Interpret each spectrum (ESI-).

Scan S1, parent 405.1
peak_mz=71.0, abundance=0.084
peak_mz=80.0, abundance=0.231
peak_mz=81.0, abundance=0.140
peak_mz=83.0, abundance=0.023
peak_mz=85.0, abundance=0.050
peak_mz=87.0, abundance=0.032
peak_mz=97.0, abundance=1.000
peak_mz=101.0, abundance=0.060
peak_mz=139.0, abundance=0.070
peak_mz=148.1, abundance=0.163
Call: Ion C16H21O10S-, likely [M-H]- of C16H22O10S; structure open.

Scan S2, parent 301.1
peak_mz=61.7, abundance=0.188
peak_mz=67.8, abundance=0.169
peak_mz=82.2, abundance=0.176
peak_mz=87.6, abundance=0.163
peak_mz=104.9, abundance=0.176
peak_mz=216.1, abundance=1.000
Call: Tentatively 3-hydroxy-4-octyl-5-oxooxolane-2,3-dicarboxylic acid, CCCCCCCCC1C(=O)OC(C(=O)O)C1(O)C(=O)O (C14H22O7, [M-H]-). Likely class: Carboxylic acids and derivatives. This scan alone may not settle the call. Estimated probability 0.52.
Possible structures for C14H22O7 [M-H]- (probability): 3-hydroxy-4-octyl-5-oxooxolane-2,3-dicarboxylic acid, CCCCCCCCC1C(=O)OC(C(=O)O)C1(O)C(=O)O 0.52; something else 0.48

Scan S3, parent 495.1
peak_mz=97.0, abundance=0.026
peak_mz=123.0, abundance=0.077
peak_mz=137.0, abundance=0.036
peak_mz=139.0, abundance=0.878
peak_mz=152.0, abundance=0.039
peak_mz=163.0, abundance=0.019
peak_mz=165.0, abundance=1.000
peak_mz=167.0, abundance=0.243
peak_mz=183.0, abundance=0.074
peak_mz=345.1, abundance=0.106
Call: Ion C22H23O13-, likely [M-H]- of C22H24O13; structure open.

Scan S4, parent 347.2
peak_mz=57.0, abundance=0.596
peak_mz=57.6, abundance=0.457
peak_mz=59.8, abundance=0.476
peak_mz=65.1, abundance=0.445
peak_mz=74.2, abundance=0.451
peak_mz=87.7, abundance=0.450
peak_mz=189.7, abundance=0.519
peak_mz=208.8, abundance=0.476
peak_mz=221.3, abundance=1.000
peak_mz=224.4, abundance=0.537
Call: Tentative composition C20H27O5-.

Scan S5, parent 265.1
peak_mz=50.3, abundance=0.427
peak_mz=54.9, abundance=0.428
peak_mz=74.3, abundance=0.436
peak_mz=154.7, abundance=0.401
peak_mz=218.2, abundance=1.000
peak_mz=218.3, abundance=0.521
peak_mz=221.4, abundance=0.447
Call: The ion is C15H21O4-. This scan alone may not settle the call.

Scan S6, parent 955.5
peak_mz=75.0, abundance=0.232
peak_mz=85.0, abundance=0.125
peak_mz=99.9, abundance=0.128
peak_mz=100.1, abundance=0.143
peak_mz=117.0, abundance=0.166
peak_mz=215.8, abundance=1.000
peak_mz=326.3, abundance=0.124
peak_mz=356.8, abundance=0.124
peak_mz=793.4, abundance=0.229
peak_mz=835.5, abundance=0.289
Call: Tentative composition C47H71O20-.

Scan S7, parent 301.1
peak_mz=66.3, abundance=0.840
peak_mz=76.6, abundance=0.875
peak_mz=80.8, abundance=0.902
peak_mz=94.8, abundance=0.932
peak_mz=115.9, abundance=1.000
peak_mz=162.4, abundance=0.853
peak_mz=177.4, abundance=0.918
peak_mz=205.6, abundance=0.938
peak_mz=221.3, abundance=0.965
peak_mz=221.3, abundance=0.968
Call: The ion is C14H21O7-. This scan alone may not settle the call.

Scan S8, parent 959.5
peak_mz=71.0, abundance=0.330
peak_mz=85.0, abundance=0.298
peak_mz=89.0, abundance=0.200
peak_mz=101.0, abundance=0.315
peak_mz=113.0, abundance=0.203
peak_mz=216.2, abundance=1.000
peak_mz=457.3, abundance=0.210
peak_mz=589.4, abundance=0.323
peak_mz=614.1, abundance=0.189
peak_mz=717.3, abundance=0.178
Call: The ion is C47H75O20-. This ion alone may not settle the call.

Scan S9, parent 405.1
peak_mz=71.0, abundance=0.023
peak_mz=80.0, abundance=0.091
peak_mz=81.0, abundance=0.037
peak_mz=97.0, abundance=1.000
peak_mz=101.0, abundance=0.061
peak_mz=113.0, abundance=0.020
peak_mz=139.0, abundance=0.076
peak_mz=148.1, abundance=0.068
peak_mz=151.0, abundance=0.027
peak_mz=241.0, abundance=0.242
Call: Ion C16H21O10S-, likely [M-H]- of C16H22O10S; structure open.

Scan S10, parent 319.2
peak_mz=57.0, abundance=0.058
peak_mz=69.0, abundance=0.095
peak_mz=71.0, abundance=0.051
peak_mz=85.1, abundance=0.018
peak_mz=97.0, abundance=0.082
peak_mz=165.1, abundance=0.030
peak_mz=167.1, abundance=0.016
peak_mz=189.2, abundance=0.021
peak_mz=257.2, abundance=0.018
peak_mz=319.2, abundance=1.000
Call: The ion is C20H31O3-.

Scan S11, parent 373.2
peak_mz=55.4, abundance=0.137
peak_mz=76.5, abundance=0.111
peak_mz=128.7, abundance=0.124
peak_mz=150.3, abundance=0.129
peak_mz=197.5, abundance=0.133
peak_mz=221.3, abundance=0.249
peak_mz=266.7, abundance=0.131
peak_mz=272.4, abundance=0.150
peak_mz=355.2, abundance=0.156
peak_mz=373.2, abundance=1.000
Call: The ion is C21H25O6-. This scan alone may not settle the call.

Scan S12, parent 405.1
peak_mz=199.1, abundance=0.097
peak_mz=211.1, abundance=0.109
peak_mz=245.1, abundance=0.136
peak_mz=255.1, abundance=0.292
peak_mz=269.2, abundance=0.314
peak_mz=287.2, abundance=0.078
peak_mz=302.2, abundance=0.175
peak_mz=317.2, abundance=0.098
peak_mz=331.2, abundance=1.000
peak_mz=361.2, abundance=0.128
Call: The ion is C16H21O10S-. This scan alone may not settle the call.

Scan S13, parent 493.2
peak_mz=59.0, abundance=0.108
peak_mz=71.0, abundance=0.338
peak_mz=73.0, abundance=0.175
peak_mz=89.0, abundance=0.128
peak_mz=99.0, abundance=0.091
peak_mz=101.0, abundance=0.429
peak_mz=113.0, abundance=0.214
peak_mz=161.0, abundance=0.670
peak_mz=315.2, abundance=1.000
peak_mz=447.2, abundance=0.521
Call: The ion is C22H37O12-.

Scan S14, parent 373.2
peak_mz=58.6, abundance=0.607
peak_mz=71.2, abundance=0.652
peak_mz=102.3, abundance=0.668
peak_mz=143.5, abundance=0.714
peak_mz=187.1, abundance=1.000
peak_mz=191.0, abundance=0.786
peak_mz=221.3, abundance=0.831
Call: The ion is C21H25O6-. This scan alone may not settle the call.

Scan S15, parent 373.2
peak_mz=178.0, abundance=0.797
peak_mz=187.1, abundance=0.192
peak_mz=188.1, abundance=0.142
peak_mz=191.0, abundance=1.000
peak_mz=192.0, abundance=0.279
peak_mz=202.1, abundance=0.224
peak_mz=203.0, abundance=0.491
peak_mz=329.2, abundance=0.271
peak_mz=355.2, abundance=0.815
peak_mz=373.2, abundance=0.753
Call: Likely CC(=CCc1c(O)c(C)c2c(c1O)C(=O)OC2)CCC=C(C)CCC(=O)O (C21H26O6, [M-H]-). Likely class: Prenol lipids. Estimated probability 0.72.
Possible structures for C21H26O6 [M-H]- (probability): CC(=CCc1c(O)c(C)c2c(c1O)C(=O)OC2)CCC=C(C)CCC(=O)O 0.72; COc1c(C)c2c(c(O)c1CC=C(C)C1CCCCC1C(=O)O)C(=O)OC2 0.03; something else 0.25

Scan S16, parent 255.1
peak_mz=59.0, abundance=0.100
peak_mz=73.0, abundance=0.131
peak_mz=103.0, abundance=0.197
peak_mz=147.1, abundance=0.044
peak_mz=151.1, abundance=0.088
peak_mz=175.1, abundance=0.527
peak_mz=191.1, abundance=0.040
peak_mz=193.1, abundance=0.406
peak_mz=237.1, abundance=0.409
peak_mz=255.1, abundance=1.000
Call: The ion is C13H19O5-.

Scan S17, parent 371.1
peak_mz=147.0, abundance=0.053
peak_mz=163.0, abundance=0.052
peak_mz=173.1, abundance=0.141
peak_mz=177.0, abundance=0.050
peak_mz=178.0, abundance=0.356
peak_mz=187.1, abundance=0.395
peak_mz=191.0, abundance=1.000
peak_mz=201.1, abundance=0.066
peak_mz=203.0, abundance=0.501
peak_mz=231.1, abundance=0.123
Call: The ion is C21H23O6-.

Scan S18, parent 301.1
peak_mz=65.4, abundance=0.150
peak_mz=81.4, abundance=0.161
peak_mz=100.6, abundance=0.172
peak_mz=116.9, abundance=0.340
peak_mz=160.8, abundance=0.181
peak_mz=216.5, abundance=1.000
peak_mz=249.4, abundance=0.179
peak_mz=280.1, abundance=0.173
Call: The ion is C14H21O7-. This scan alone may not settle the call.

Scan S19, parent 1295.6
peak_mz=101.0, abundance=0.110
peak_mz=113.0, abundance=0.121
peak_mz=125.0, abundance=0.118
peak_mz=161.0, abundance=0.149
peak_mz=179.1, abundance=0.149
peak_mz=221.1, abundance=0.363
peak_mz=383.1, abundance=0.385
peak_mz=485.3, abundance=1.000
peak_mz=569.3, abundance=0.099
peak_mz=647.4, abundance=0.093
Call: [M-H]- of C60H96O30; a weak lead is CC1(C)CCC2(C(=O)OC3OC(COC4OC(CO)C(O)C(O)C4O)C(O)C(OC4OC(CO)C(O)C(O)C4OC4OC(CO)C(O)C(O)C4O)C3O)CCC3(C)C(=CCC4C5(C)CCC(O)C(C)(C(=O)OC6OC(CO)C(O)C(O)C6O)C5CCC43C)C2C1 or something close to it. Likely class: Prenol lipids. Estimated probability 0.52.

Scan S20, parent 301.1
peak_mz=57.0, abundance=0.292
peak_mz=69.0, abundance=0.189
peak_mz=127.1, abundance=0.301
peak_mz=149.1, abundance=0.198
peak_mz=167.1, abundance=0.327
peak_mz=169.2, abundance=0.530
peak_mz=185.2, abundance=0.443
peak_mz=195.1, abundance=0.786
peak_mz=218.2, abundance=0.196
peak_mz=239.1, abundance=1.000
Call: Tentatively 3-hydroxy-4-octyl-5-oxooxolane-2,3-dicarboxylic acid, CCCCCCCCC1C(=O)OC(C(=O)O)C1(O)C(=O)O (C14H22O7, [M-H]-). Likely class: Carboxylic acids and derivatives. Estimated probability 0.58.
Possible structures for C14H22O7 [M-H]- (probability): 3-hydroxy-4-octyl-5-oxooxolane-2,3-dicarboxylic acid, CCCCCCCCC1C(=O)OC(C(=O)O)C1(O)C(=O)O 0.58; something else 0.42

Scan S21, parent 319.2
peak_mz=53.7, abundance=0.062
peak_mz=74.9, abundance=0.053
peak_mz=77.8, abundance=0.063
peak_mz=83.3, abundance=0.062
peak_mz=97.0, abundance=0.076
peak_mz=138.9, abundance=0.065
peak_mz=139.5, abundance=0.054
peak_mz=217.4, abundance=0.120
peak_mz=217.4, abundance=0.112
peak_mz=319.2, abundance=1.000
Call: The ion is C20H31O3-. This scan alone may not settle the call.

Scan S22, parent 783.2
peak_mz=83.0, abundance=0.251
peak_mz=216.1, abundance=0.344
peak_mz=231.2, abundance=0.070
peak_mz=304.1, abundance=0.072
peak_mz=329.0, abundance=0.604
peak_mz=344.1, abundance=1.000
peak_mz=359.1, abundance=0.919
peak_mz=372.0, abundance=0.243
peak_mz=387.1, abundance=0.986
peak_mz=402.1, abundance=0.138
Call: [M+CH3COO]- of C33H40O18; a weak lead is Natsudaidain 3-(4-O-3-hydroxy-3-methylglutaroylglucoside), COc1ccc(-c2oc3c(OC)c(OC)c(OC)c(OC)c3c(=O)c2OC2OC(CO)C(OC(=O)CC(C)(O)CC(=O)O)C(O)C2O)cc1OC or something close to it. Estimated probability 0.51.
Possible structures (probability): Natsudaidain 3-(4-O-3-hydroxy-3-methylglutaroylglucoside), COc1ccc(-c2oc3c(OC)c(OC)c(OC)c(OC)c3c(=O)c2OC2OC(CO)C(OC(=O)CC(C)(O)CC(=O)O)C(O)C2O)cc1OC as [M+CH3COO]- 0.33; COC(=O)CC(C)(O)CC(=O)OCC1OC(Oc2c(-c3ccc(OC)c(OC)c3)oc3c(OC)c(OC)c(OC)c(OC)c3c2=O)C(O)C(O)C1O as [M+HCOO]- 0.06; something else 0.61

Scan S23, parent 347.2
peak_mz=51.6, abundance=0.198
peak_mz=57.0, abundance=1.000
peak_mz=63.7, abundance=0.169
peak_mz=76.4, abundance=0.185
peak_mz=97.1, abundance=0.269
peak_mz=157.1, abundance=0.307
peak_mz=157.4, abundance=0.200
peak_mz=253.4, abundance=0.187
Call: The ion is C20H27O5-. This scan alone may not settle the call.

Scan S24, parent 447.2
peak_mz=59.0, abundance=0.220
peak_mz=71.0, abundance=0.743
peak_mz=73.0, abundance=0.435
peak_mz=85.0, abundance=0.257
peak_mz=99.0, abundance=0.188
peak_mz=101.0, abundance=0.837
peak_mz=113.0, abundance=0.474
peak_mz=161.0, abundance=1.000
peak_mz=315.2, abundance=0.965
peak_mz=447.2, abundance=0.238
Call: Ion C21H35O10-, likely [M-H]- of C21H36O10; structure open.

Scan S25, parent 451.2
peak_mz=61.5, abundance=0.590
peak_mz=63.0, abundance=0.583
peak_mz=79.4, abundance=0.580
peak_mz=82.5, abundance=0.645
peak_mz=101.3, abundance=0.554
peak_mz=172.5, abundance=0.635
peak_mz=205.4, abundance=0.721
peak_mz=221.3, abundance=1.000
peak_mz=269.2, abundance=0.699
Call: The ion is C22H27O10-. This scan alone may not settle the call.

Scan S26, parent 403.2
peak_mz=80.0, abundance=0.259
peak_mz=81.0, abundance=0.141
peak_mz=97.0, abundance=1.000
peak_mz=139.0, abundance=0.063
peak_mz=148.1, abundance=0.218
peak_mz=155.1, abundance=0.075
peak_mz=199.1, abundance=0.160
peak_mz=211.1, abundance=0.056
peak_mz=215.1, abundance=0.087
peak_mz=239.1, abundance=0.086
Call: Ion C22H27O7-, likely [M-H]- of C22H28O7; structure open.

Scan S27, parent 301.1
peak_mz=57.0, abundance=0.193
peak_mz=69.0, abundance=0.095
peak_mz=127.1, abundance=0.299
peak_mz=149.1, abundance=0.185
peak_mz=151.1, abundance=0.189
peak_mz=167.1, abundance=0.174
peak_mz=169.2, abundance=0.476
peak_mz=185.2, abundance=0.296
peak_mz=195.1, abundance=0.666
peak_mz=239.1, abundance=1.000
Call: Tentatively 3-hydroxy-4-octyl-5-oxooxolane-2,3-dicarboxylic acid, CCCCCCCCC1C(=O)OC(C(=O)O)C1(O)C(=O)O (C14H22O7, [M-H]-).

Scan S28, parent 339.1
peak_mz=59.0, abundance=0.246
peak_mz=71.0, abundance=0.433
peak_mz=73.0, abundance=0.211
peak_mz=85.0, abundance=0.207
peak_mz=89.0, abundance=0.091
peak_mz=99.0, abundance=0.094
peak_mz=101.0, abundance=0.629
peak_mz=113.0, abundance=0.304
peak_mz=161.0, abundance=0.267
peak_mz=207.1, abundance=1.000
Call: Ion C13H23O10-, likely [M-H]- of C13H24O10; structure open.

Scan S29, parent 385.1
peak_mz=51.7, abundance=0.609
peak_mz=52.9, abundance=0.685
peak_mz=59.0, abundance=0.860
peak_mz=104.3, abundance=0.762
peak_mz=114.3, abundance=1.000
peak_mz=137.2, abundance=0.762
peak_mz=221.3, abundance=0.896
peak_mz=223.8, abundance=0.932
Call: The ion is C14H25O12-. This ion alone may not settle the call.

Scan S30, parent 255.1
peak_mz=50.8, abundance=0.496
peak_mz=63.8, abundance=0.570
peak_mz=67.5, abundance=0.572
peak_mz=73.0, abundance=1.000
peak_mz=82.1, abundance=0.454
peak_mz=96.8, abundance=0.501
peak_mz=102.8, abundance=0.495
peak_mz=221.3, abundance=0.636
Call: The ion is C13H19O5-. This scan alone may not settle the call.

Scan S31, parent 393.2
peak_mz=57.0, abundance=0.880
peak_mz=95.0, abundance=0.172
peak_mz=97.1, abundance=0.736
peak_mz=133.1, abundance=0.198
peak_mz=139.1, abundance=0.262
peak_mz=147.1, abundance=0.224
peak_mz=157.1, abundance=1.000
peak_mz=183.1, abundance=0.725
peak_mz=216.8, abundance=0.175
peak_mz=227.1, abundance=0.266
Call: The ion is C21H29O7-.
